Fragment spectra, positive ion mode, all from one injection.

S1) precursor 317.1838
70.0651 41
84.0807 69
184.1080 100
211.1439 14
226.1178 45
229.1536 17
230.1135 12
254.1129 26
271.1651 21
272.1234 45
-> By mass alone: 84.0807 C5H10N+, 70.0651 C4H8N+. Formula: undetermined. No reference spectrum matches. Observed at 2.3 min.

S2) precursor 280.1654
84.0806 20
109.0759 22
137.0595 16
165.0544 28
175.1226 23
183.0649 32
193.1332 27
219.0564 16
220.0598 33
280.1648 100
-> By mass alone: 109.0759 C6H9N2+, 84.0806 C5H10N+. Formula: undetermined. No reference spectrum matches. Observed at 2.8 min.

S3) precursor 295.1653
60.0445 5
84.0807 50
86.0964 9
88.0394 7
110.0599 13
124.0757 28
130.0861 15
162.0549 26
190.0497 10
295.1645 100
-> Ion formula probably C15H23N2O4+. Observed at 2.8 min.
Peak assignments: m/z 60.0445 C2H6NO+; m/z 84.0807 C5H10N+; m/z 86.0964 C5H12N+; m/z 88.0394 C3H6NO2+; m/z 110.0599 C6H8NO+; m/z 124.0757 C7H10NO+; m/z 130.0861 C6H12NO2+; m/z 162.0549 C9H8NO2+; m/z 295.1645 C15H23N2O4+ precursor

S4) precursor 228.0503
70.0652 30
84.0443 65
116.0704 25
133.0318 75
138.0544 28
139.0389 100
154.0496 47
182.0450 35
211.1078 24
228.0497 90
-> Ion formula probably C9H10NO6+. Observed at 2.7 min.
Peak assignments: m/z 84.0443 C4H6NO+; m/z 138.0544 C7H8NO2+ (C2H2O4 lost); m/z 139.0389 C7H7O3+ (C2H3NO3 lost); m/z 154.0496 C7H8NO3+ (C2H2O3 lost); m/z 182.0450 C8H8NO4+ (CH2O2 lost); m/z 228.0497 C9H10NO6+ precursor

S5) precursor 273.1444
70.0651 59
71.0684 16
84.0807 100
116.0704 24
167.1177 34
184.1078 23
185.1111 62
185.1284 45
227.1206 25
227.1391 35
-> Ion C12H21N2O5+, likely [M+H]+ of C12H20N2O5; structure open. Class: Carboxylic acids and derivatives. Observed at 2.4 min.
Peak assignments: m/z 70.0651 C4H8N+; m/z 84.0807 C5H10N+; m/z 116.0704 C5H10NO2+; m/z 167.1177 C9H15N2O+; m/z 185.1284 C9H17N2O2+ (C3H4O3 lost); m/z 227.1391 C11H19N2O3+ (CH2O2 lost)
Candidates for C12H20N2O5 [M+H]+, with the chance of each: 2-acetamido-6-(4-hydroxy-2-oxopyrrolidin-1-yl)hexanoic acid, CC(=O)NC(CCCCN1CC(O)CC1=O)C(=O)O 0.50; something else 0.50

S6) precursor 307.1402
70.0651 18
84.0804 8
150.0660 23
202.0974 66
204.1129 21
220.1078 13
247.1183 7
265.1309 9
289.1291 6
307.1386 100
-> Mass differences fit C2H4O2 to 247.1183. Ranked ion formulas (unconfirmed): C14H19N4O4+, score 0.85. Top candidate: [M+H]+ of C14H18N4O4. Under C14H19N4O4+: fragments: 289.1291 C14H17N4O3+, 247.1183 C12H15N4O2+, 220.1078 C11H14N3O2+, 204.1129 C11H14N3O+, 202.0974 C11H12N3O+, 150.0660 C7H8N3O+, 84.0804 C5H10N+, 70.0651 C4H8N+. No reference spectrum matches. Observed at 2.2 min.

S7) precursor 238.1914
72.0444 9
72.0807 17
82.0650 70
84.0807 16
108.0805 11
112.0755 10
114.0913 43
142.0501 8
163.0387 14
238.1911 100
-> Ion formula probably C13H24N3O+. Observed at 3.0 min.
Peak assignments: m/z 72.0444 C3H6NO+; m/z 72.0807 C4H10N+; m/z 82.0650 C5H8N+; m/z 84.0807 C5H10N+; m/z 108.0805 C7H10N+; m/z 112.0755 C6H10NO+; m/z 114.0913 C6H12NO+; m/z 238.1911 C13H24N3O+ precursor
Candidates for C13H23N3O [M+H]+, with the chance of each: CC(=O)NCCCCNCCCn1cccc1 (in silico) 0.13; something else 0.87

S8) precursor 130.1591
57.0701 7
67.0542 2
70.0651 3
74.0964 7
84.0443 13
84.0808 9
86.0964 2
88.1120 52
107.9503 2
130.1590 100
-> Ion formula probably C8H20N+. Observed at 2.9 min.
Peak assignments: m/z 57.0701 C4H9+ (C4H11N lost); m/z 74.0964 C4H12N+ (C4H8 lost); m/z 86.0964 C5H12N+ (C3H8 lost); m/z 88.1120 C5H14N+ (C3H6 lost); m/z 130.1590 C8H20N+ precursor

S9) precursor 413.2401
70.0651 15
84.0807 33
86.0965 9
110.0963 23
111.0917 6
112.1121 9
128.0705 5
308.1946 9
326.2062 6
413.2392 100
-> Ion formula probably C19H33N4O6+. Observed at 3.1 min.
Peak assignments: m/z 70.0651 C4H8N+; m/z 84.0807 C5H10N+; m/z 86.0965 C5H12N+; m/z 110.0963 C7H12N+; m/z 111.0917 C6H11N2+; m/z 112.1121 C7H14N+; m/z 128.0705 C6H10NO2+; m/z 326.2062 C16H28N3O4+ (C3H5NO2 lost); m/z 413.2392 C19H33N4O6+ precursor

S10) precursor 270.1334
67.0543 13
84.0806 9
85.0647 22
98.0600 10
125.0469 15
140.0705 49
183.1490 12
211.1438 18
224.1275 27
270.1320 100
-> Ion C13H20NO5+, likely [M+H]+ of C13H19NO5; structure open. This scan alone may not settle the call. Observed at 3.0 min.
Peak assignments: m/z 67.0543 C5H7+; m/z 84.0806 C5H10N+; m/z 85.0647 C5H9O+; m/z 98.0600 C5H8NO+; m/z 125.0469 C6H7NO2+•; m/z 140.0705 C7H10NO2+; m/z 224.1275 C12H18NO3+ (CH2O2 lost); m/z 270.1320 C13H20NO5+ precursor

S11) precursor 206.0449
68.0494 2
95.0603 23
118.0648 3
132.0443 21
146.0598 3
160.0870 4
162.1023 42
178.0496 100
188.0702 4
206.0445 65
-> Ion C10H8NO4+, likely [M+H]+ of C10H7NO4; structure open. This scan alone may not settle the call. Observed at 2.5 min.
Peak assignments: m/z 132.0443 C8H6NO+ (C2H2O3 lost); m/z 178.0496 C9H8NO3+ (CO lost); m/z 206.0445 C10H8NO4+ precursor
Candidates for C10H7NO4 [M+H]+, with the chance of each: xanthurenic acid, O=C(O)c1cc(O)c2cccc(O)c2n1 0.30; something else 0.70

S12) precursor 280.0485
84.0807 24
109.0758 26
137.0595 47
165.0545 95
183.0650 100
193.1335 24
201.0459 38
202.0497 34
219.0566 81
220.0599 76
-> Ion formula probably C9H14NO7S+. Observed at 2.7 min.
Peak assignments: m/z 137.0595 C8H9O2+; m/z 183.0650 C9H11O4+ (H3NO3S lost); m/z 201.0459 C8H11NO3S+•

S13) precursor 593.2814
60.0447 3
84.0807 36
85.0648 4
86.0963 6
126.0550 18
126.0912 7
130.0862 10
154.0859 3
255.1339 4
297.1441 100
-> Ion C28H41N4O10+, likely [2M+H]+ of C14H20N2O5; structure open. Class: Carboxylic acids and derivatives. Another ion of the same compound would help confirm this. Observed at 2.1 min.
Peak assignments: m/z 84.0807 C5H10N+; m/z 85.0648 C5H9O+; m/z 86.0963 C5H12N+; m/z 126.0550 C6H8NO2+; m/z 126.0912 C7H12NO+; m/z 130.0862 C6H12NO2+; m/z 255.1339 C12H19N2O4+; m/z 297.1441 C14H21N2O5+

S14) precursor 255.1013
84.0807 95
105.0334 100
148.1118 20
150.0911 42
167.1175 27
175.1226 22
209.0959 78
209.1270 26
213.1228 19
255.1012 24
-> Mass differences fit CH2O2 to 209.0959. By mass alone: 150.0911 C9H12NO+, 148.1118 C10H14N+, 84.0807 C5H10N+. Formula: undetermined. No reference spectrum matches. Observed at 2.4 min.

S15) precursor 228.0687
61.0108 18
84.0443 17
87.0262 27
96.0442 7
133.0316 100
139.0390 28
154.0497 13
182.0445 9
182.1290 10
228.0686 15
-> Ion formula probably C10H14NO3S+. Observed at 2.4 min.
Peak assignments: m/z 61.0108 C2H5S+; m/z 84.0443 C4H6NO+; m/z 87.0262 C4H7S+; m/z 96.0442 C5H6NO+; m/z 133.0316 C5H9O2S+ (C5H5NO lost); m/z 139.0390 C7H7O3+ (C3H7NS lost); m/z 154.0497 C7H8NO3+ (C3H6S lost); m/z 228.0686 C10H14NO3S+ precursor
Candidates for C10H14NO3S [M]+, with the chance of each: CSCCC(C(=O)O)[n+]1cccc(O)c1 (in silico) 0.21; something else 0.79

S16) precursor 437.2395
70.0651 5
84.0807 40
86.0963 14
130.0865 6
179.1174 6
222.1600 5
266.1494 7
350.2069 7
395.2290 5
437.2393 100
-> Mass differences fit C2H2O to 395.2290. By mass alone: 130.0865 C6H12NO2+, 86.0963 C5H12N+, 84.0807 C5H10N+, 70.0651 C4H8N+. Ranked ion formulas (unconfirmed): C21H33N4O6+, score 0.49. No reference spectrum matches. Observed at 3.1 min.

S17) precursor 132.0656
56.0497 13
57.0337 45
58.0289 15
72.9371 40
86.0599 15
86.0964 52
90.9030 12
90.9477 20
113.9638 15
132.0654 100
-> Ion C5H10NO3+, likely [M+H]+ of C5H9NO3; structure open. Observed at 2.4 min.

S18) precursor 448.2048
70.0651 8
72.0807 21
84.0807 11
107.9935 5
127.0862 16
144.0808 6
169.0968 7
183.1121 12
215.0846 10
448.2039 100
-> Ranked ion formulas (unconfirmed): C26H30N3O2S+, score 0.57. Top candidate: [M+H]+ of C26H29N3O2S. Under C26H30N3O2S+: main product ions: 183.1121 C9H15N2O2+, 169.0968 C8H13N2O2+, 144.0808 C10H10N+, 127.0862 C6H11N2O+, 84.0807 C5H10N+, 72.0807 C4H10N+, 70.0651 C4H8N+. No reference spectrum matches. Observed at 2.5 min.

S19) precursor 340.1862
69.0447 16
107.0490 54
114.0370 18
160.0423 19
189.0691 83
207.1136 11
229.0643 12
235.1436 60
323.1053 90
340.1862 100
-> By mass alone: 107.0490 C7H7O+, 69.0447 C3H5N2+. Formula: undetermined. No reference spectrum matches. Observed at 2.7 min.

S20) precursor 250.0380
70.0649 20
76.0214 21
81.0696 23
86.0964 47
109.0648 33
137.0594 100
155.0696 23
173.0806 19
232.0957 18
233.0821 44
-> By mass alone: 109.0648 C7H9O+, 81.0696 C6H9+, 70.0649 C4H8N+. Formula: undetermined. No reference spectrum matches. Observed at 3.0 min.

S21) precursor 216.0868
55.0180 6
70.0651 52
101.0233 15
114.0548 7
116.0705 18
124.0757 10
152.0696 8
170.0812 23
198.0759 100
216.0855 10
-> [M+H]+ of C9H13NO5, probably Succinyl-L-proline, O=C(O)CCC(=O)N1CCCC1C(=O)O. Class: Carboxylic acids and derivatives. Observed at 2.6 min.
Peak assignments: m/z 55.0180 C3H3O+; m/z 70.0651 C4H8N+ pyrrolinium (proline/pyrrolidine immonium); m/z 101.0233 C4H5O3+; m/z 114.0548 C5H8NO2+; m/z 116.0705 C5H10NO2+; m/z 124.0757 C7H10NO+ (C2H4O4 lost); m/z 152.0696 C8H10NO2+ (CH2O2 + H2O lost); m/z 170.0812 C8H12NO3+ (CH2O2 lost); m/z 198.0759 C9H12NO4+ (H2O lost); m/z 216.0855 C9H14NO5+ precursor
Candidates for C9H13NO5 [M+H]+, with the chance of each: Succinyl-L-proline, O=C(O)CCC(=O)N1CCCC1C(=O)O 0.76; something else 0.24

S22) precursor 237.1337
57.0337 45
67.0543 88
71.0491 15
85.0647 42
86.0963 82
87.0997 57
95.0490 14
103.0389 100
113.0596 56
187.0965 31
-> By mass alone: 103.0389 C4H7O3+, 86.0963 C5H12N+, 85.0647 C5H9O+, 71.0491 C4H7O+, 57.0337 C3H5O+. Formula: undetermined. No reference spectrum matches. Observed at 3.1 min.

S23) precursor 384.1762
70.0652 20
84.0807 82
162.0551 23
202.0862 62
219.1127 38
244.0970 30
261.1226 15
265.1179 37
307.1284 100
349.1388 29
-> Ion formula probably C17H26N3O7+. Observed at 3.1 min.
Peak assignments: m/z 70.0652 C4H8N+; m/z 84.0807 C5H10N+; m/z 162.0551 C9H8NO2+; m/z 202.0862 C12H12NO2+; m/z 219.1127 C12H15N2O2+; m/z 244.0970 C14H14NO3+; m/z 261.1226 C14H17N2O3+; m/z 265.1179 C13H17N2O4+; m/z 307.1284 C15H19N2O5+ (C2H7NO2 lost); m/z 349.1388 C17H21N2O6+ (H2O + NH3 lost)

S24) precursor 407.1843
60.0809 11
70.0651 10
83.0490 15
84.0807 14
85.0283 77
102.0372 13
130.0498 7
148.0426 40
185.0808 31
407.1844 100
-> Ranked ion formulas (unconfirmed): C17H31N2O7S+, score 0.56. Under C17H31N2O7S+: peaks explained: 185.0808 C9H13O4+, 148.0426 C5H10NO2S+, 130.0498 C5H8NO3+, 102.0372 C4H8NS+, 85.0283 C4H5O2+, 84.0807 C5H10N+, 83.0490 C5H7O+, 70.0651 C4H8N+, 60.0809 C3H10N+. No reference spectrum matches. Observed at 3.2 min.

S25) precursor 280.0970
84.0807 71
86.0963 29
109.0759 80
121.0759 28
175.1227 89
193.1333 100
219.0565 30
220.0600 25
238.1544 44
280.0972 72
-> By mass alone: 121.0759 C7H9N2+, 109.0759 C6H9N2+, 86.0963 C5H12N+, 84.0807 C5H10N+. Formula: undetermined. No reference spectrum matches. Observed at 3.0 min.

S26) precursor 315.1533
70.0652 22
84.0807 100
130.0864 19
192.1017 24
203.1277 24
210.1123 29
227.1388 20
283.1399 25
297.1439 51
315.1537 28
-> Ion formula probably C14H23N2O6+. Observed at 2.9 min.
Peak assignments: m/z 70.0652 C4H8N+; m/z 84.0807 C5H10N+; m/z 130.0864 C6H12NO2+; m/z 192.1017 C11H14NO2+; m/z 203.1277 C10H19O4+; m/z 210.1123 C11H16NO3+; m/z 227.1388 C11H19N2O3+ (C3H4O3 lost); m/z 297.1439 C14H21N2O5+ (H2O lost); m/z 315.1537 C14H23N2O6+ precursor
Candidates, with the chance of each: CC(=O)NC(CCCCNC(CCCC(=O)O)C(=O)O)C(=O)O as [M+H-H2O]+ (in silico) 0.18; CC(=O)NC(CCCCN1C(C)=C(O)C(=O)C1(C)O)C(=O)O as [M+H]+ 0.05; something else 0.77

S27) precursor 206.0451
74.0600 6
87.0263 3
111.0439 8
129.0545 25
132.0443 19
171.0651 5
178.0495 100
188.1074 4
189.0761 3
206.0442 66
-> Tentatively xanthurenic acid, O=C(O)c1cc(O)c2cccc(O)c2n1 (C10H7NO4, [M+H]+). Class: Quinolines and derivatives. Observed at 3.0 min.
Peak assignments: m/z 132.0443 C8H6NO+ (C2H2O3 lost); m/z 178.0495 C9H8NO3+ (CO lost); m/z 206.0442 C10H8NO4+ precursor
Candidates for C10H7NO4 [M+H]+, with the chance of each: xanthurenic acid, O=C(O)c1cc(O)c2cccc(O)c2n1 0.55; 6-hydroxykynurenic acid, O=C(O)c1cc(=O)c2cc(O)ccc2[nH]1 0.05; something else 0.40

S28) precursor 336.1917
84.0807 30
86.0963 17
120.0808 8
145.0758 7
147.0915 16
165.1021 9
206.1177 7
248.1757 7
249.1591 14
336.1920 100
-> Ion formula probably C17H26N3O4+. This scan alone may not settle the call. Observed at 3.1 min.
Peak assignments: m/z 84.0807 C5H10N+; m/z 86.0963 C5H12N+; m/z 120.0808 C8H10N+; m/z 145.0758 C9H9N2+; m/z 147.0915 C9H11N2+; m/z 165.1021 C9H13N2O+; m/z 206.1177 C12H16NO2+; m/z 248.1757 C14H22N3O+ (C3H4O3 lost); m/z 249.1591 C14H21N2O2+ (C3H5NO2 lost); m/z 336.1920 C17H26N3O4+ precursor

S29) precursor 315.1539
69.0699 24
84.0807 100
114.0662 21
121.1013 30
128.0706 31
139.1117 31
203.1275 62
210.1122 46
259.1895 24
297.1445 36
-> Ranked ion formulas (unconfirmed): C14H23N2O6+, score 0.63. Top candidate: [M+H]+ of C14H22N2O6. Under C14H23N2O6+: fragment formulas: 297.1445 C14H21N2O5+, 210.1122 C11H16NO3+, 203.1275 C10H19O4+, 139.1117 C9H15O+, 128.0706 C6H10NO2+, 121.1013 C9H13+, 84.0807 C5H10N+, 69.0699 C5H9+. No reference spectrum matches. Observed at 2.5 min.

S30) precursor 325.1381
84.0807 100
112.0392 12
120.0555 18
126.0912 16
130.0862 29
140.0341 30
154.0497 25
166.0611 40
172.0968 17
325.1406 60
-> By mass alone: 172.0968 C8H14NO3+, 154.0497 C7H8NO3+, 140.0341 C6H6NO3+, 130.0862 C6H12NO2+, 126.0912 C7H12NO+, 120.0555 C6H6N3+, 112.0392 C5H6NO2+, 84.0807 C5H10N+. Formula: undetermined. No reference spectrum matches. Observed at 3.1 min.

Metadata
Organism or sample type: Mus musculus
Mass spectrometer: Q Exactive
This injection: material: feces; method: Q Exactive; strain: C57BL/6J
Study: Hyperglycemic Gut Antibiotic Resilience
Tags: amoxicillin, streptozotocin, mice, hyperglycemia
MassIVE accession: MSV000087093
